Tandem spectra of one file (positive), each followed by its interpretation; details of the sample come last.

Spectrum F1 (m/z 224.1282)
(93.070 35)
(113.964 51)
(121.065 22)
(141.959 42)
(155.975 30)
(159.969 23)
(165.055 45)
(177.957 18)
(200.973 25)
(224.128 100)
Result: Ion formula C12H18NO3+; adduct and structure open. Some main peaks are unassigned, so the spectrum may be mixed. Retention time: 9.2 min.

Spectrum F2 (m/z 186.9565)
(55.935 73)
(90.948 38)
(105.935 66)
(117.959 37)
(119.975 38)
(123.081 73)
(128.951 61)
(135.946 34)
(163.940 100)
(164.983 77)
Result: Likely inorganic or metal-containing ion. Confidence 0.80. Retention time: 9.2 min.

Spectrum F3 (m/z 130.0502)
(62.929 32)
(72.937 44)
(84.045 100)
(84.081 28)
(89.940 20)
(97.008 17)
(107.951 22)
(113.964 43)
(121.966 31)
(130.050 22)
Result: Likely formula C5H7NO3 ([M+H]+, ion C5H8NO3+). Some main peaks are unassigned, so the spectrum may be mixed. Retention time: 9.2 min.

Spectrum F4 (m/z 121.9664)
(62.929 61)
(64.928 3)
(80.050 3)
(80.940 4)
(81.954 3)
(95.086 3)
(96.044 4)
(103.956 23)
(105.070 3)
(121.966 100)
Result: Precursor loses H2O to 103.956. No confident formula. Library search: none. Retention time: 9.2 min.

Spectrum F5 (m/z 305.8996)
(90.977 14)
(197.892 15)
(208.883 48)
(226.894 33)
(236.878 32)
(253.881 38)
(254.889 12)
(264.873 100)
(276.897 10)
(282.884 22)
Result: Likely inorganic or metal-containing ion. Confidence 0.80. Retention time: 9.2 min.

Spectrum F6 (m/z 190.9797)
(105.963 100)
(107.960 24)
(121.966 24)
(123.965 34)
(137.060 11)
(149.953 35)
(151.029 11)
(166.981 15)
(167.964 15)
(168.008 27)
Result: No confident formula. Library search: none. Retention time: 9.2 min.

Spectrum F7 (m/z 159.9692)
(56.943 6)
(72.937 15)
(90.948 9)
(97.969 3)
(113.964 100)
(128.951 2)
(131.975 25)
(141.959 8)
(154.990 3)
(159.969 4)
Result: Likely inorganic or metal-containing ion. Confidence 0.80. Retention time: 9.3 min.

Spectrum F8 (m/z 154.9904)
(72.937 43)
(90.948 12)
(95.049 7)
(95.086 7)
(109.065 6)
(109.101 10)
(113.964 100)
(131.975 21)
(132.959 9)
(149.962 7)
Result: Likely inorganic or metal-containing ion. Confidence 0.80. Retention time: 9.4 min.

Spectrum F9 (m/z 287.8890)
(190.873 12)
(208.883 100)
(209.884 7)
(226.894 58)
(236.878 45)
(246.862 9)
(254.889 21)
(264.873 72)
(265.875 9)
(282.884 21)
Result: Likely inorganic or metal-containing ion. Confidence 0.80. Retention time: 9.4 min.

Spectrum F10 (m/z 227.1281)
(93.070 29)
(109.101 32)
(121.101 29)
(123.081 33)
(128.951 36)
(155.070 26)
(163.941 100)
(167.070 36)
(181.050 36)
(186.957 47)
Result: Likely formula C12H18O4 ([M+H]+, ion C12H19O4+). Confidence 0.86. Retention time: 9.4 min.
Assigned peaks: 93.070: C7H9+ | 109.101: C8H13+ | 121.101: C9H13+ | 123.081: C8H11O+ | 155.070: C8H11O3+ | 167.070: C9H11O3+

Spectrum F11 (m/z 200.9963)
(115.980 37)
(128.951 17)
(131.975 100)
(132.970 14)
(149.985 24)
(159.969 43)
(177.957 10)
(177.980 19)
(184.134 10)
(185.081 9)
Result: Likely inorganic or metal-containing ion. Confidence 0.80. Retention time: 9.4 min.

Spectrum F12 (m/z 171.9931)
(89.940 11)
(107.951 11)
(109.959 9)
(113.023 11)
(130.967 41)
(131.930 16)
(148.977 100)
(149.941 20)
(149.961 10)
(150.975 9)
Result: Reads as iron adduct ion (FeC4H8N2O2+). This scan alone may not settle the call. Confidence 0.85. Retention time: 9.4 min.

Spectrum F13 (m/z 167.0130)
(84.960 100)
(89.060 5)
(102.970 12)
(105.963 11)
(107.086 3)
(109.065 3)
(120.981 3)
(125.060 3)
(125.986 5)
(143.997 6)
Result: Likely inorganic or metal-containing ion. Confidence 0.80. Retention time: 9.4 min.

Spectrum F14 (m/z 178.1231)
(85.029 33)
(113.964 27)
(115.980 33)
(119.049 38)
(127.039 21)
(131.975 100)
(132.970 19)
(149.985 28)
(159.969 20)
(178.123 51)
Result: Ion formula probably C11H16NO+. This scan alone may not settle the call. Some main peaks are unassigned, so the spectrum may be mixed. Retention time: 9.4 min.

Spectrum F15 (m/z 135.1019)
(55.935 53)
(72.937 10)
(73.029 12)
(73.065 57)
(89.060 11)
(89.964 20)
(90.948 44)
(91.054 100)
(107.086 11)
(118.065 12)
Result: Ion formula C6H15O3+; adduct and structure open. This scan alone may not settle the call. Some main peaks are unassigned, so the spectrum may be mixed. Retention time: 9.5 min.

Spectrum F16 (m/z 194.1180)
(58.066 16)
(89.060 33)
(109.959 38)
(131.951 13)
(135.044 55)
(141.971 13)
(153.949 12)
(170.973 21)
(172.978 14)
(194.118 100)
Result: Ion formula probably C11H16NO2+. Retention time: 9.5 min.

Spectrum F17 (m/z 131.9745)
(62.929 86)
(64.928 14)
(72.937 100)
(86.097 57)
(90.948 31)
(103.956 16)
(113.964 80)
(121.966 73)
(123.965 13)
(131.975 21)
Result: Reads as iron adduct ion (FeC2H6NO2+). Confidence 0.97. Retention time: 9.5 min.

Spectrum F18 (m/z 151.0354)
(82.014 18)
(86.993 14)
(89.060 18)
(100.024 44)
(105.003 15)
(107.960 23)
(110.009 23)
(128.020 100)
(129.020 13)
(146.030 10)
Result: Reads as magnesium adduct ion (MgC5H7N2O2+). Confidence 0.79. Retention time: 9.5 min.

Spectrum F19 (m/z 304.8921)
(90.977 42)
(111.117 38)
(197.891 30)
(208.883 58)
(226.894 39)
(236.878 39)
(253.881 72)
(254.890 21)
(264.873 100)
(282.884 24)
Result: Likely inorganic or metal-containing ion. Confidence 0.80. Retention time: 9.5 min.

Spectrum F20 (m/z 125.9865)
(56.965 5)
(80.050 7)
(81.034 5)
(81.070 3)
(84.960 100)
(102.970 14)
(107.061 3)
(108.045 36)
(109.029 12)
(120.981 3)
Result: Reads as calcium adduct ion (CaC3H4NO2+). Confidence 0.65. Retention time: 9.5 min.

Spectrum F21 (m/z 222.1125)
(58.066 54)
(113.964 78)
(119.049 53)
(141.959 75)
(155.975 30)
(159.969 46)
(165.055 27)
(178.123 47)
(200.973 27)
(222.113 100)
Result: Ion formula probably C12H16NO3+. Retention time: 9.5 min.

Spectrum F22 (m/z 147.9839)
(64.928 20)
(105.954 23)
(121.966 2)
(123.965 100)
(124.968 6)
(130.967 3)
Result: Likely inorganic or metal-containing ion. Confidence 0.80. Retention time: 9.5 min.

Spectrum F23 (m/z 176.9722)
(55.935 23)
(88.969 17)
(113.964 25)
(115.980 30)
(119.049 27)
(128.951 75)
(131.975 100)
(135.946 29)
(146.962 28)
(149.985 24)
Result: Likely inorganic or metal-containing ion. Confidence 0.80. Retention time: 9.5 min.

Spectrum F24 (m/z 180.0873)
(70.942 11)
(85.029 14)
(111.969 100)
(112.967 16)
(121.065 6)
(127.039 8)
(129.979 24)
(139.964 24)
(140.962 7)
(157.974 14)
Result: Ion formula C6H14NO5+; adduct and structure open. This scan alone may not settle the call. Some main peaks are unassigned, so the spectrum may be mixed. Retention time: 9.6 min.

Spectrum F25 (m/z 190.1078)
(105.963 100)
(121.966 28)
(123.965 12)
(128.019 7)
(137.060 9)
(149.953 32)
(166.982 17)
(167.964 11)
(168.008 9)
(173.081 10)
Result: Ion formula probably C8H16NO4+. Some main peaks are unassigned, so the spectrum may be mixed. Retention time: 9.6 min.

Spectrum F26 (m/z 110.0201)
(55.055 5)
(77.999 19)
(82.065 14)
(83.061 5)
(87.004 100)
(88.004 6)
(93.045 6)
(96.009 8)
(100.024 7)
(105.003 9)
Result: Reads as magnesium adduct ion (MgC2H4N3O+). Confidence 0.91. Retention time: 9.6 min.

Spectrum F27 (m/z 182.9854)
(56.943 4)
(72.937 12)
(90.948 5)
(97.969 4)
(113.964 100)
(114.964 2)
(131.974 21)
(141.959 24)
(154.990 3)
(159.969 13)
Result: Likely inorganic or metal-containing ion. Confidence 0.80. Retention time: 9.6 min.

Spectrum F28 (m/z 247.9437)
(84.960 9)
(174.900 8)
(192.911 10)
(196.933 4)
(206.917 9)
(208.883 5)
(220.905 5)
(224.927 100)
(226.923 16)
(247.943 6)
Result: Likely inorganic or metal-containing ion. Confidence 0.80. Retention time: 9.6 min.

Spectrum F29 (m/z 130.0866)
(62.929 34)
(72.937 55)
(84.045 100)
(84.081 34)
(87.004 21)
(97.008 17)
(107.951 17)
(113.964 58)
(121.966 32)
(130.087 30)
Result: Likely formula C6H11NO2 ([M+H]+, ion C6H12NO2+). Some main peaks are unassigned, so the spectrum may be mixed. Retention time: 9.6 min.

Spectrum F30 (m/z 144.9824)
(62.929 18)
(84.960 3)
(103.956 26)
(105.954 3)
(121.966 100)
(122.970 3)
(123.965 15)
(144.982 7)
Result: Likely inorganic or metal-containing ion. Confidence 0.80. Retention time: 9.7 min.

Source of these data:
Mass spectrometer: Q Exactive
Study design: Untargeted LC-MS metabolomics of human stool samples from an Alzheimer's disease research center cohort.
This injection: run type: blank
Project: U19 Stanford ADRC Samples
